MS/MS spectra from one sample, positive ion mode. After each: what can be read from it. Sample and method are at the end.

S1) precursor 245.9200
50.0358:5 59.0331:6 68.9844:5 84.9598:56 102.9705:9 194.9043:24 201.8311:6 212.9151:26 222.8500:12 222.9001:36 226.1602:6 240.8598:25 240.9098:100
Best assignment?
Likely inorganic or metal-containing ion. It comes off at 7.0 min.

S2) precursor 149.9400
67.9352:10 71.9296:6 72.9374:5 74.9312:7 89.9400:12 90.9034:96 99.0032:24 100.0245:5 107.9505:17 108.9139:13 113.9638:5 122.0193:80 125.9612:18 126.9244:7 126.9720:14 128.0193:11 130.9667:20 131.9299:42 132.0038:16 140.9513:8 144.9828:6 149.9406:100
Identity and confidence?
Likely inorganic or metal-containing ion. It comes off at 6.8 min.

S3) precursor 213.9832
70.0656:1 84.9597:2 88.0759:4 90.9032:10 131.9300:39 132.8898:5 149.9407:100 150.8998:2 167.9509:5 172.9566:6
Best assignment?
Likely inorganic or metal-containing ion. It comes off at 7.2 min.

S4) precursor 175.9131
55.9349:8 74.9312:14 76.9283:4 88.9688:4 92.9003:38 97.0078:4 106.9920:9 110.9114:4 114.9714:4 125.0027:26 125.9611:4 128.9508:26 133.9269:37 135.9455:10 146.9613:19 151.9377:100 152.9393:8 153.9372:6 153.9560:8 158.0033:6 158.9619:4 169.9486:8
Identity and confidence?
Likely inorganic or metal-containing ion. It comes off at 6.7 min.

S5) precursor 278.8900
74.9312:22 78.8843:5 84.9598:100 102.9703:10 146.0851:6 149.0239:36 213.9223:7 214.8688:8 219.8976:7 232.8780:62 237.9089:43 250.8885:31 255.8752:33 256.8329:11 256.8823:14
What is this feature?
Likely inorganic or metal-containing ion. It comes off at 6.8 min.

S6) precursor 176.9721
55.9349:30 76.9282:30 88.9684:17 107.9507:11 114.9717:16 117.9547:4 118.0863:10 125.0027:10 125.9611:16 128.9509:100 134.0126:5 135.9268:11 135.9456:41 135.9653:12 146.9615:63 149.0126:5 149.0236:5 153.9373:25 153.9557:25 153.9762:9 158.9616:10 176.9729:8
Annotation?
Likely inorganic or metal-containing ion. It comes off at 7.1 min.

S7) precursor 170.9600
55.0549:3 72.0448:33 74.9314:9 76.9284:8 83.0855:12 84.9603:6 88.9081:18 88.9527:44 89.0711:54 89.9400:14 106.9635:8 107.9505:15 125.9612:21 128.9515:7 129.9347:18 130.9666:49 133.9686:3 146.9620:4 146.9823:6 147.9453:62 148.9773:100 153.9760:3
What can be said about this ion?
Likely inorganic or metal-containing ion. It comes off at 6.9 min.

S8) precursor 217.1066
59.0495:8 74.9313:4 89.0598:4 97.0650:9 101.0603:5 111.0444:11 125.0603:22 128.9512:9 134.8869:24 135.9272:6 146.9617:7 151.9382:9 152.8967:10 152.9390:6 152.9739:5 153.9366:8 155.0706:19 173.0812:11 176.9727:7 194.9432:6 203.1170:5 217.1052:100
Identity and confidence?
Best ion formula, uncertain: C9H14N4NaO+. This scan alone may not settle the call. It comes off at 7.2 min.

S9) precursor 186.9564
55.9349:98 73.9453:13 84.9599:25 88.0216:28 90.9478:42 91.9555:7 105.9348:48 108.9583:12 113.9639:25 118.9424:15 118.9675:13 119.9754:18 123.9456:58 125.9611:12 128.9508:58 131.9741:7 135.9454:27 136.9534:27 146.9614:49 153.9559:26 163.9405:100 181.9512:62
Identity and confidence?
Likely inorganic or metal-containing ion. It comes off at 7.1 min.

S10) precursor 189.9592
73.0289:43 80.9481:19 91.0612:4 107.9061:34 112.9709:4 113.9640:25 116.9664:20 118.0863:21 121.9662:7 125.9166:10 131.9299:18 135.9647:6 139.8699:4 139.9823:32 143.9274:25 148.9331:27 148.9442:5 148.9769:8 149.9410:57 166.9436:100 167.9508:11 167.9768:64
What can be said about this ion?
Likely inorganic or metal-containing ion. It comes off at 7.0 min.

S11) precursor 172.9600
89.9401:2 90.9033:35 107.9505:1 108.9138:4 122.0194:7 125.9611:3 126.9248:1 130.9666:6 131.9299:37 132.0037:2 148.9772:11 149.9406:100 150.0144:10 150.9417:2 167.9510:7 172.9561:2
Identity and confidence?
Likely inorganic or metal-containing ion. It comes off at 6.9 min.

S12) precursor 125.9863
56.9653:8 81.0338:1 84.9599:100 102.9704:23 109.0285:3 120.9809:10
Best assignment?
Likely calcium adduct ion: CaC3H4NO2+. It comes off at 7.0 min.

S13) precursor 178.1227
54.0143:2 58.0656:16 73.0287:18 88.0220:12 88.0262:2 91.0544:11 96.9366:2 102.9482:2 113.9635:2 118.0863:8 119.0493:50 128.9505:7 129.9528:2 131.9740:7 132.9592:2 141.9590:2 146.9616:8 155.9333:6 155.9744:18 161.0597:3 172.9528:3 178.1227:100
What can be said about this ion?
[M]+ of C11H16NO; a weak lead is trimethyl(phenacyl)azanium, C[N+](C)(C)CC(=O)c1ccccc1 or something close to it. It comes off at 7.0 min.

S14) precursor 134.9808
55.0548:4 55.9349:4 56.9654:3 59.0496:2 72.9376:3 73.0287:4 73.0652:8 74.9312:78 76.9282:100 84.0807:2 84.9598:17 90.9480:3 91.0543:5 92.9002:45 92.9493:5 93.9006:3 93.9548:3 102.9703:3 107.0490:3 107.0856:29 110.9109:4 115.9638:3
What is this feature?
Likely inorganic or metal-containing ion. It comes off at 6.7 min.

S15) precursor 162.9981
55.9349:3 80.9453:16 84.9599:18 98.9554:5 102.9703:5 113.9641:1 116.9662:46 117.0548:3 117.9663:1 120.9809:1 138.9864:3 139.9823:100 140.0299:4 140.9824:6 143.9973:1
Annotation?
Likely inorganic or metal-containing ion. It comes off at 6.9 min.

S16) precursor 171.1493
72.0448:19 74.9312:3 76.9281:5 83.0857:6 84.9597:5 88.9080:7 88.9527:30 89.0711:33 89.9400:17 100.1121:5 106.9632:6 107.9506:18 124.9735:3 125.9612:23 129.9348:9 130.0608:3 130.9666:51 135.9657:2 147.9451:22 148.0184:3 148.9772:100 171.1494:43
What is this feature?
Best ion formula, uncertain: C9H19N2O+. Some main peaks are unassigned, so the spectrum may be mixed. It comes off at 7.1 min.

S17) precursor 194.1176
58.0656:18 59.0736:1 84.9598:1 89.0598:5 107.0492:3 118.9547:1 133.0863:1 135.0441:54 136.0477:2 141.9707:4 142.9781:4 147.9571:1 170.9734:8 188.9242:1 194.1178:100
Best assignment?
[M]+ of C11H16NO2; best candidate, uncertain: (4-carboxyphenyl)methyl-trimethylazanium, C[N+](C)(C)Cc1ccc(C(=O)O)cc1. It comes off at 6.7 min.
Annotated peaks: 194.1178 precursor; 135.0441 C8H7O2+; 107.0492 C7H7O+; 58.0656 C3H8N+
Structure candidates for C11H16NO2 [M]+, most likely first: (4-carboxyphenyl)methyl-trimethylazanium, C[N+](C)(C)Cc1ccc(C(=O)O)cc1: 0.55; (3-carboxyphenyl)methyl-trimethylazanium, C[N+](C)(C)Cc1cccc(C(=O)O)c1: 0.06; other: 0.39

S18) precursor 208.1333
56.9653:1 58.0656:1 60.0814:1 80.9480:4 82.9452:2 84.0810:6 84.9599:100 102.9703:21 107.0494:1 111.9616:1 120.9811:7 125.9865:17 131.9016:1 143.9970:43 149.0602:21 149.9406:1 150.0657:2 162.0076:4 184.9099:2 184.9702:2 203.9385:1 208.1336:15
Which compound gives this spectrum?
Best ion formula, uncertain: C12H18NO2+. Some main peaks are unassigned, so the spectrum may be mixed. It comes off at 7.0 min.

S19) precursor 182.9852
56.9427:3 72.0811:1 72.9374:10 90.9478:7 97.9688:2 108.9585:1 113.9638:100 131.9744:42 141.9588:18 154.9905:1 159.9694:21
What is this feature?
Likely inorganic or metal-containing ion. It comes off at 6.8 min.

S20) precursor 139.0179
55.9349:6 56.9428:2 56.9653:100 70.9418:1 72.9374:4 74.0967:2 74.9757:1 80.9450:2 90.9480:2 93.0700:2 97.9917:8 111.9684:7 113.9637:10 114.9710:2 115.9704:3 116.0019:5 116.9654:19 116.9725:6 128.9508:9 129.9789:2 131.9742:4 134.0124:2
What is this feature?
Likely inorganic or metal-containing ion. It comes off at 7.2 min.

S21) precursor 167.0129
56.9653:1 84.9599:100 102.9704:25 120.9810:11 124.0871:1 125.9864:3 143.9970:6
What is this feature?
Likely inorganic or metal-containing ion. It comes off at 7.1 min.

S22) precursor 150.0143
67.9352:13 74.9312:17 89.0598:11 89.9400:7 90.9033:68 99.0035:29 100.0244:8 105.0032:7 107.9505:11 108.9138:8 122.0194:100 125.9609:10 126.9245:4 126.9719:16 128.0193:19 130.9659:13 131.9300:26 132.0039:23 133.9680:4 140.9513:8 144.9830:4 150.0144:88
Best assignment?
Likely inorganic or metal-containing ion. This scan alone may not settle the call. It comes off at 7.1 min.

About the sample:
Acquired on: Q Exactive
Sample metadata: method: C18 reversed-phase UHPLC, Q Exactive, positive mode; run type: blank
Data set: EMP 500 Metabolomics
MassIVE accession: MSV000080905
